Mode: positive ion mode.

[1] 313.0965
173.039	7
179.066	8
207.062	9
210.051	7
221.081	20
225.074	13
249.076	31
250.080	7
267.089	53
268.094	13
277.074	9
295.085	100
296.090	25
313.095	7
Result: Losses from the precursor: H2O to 295.085, CH2O2 to 267.089. Retention 3.1 min.

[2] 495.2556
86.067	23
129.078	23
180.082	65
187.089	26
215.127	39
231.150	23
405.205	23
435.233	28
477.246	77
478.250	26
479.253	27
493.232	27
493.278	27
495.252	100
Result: Losses from the precursor: C2H4O2 to 435.233. Retention 3.0 min.

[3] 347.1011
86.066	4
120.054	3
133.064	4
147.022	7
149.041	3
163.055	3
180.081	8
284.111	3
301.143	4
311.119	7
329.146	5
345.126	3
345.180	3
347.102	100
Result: Not annotated. Retention 3.0 min.

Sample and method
Species: Homo sapiens
Mass spectrometer: maXis
Treatment: storage in 95% ethanol
Material: feces on swab
Dataset: 20200205 FecalKit LCMS Evaluation
Keywords: fecal, swabs
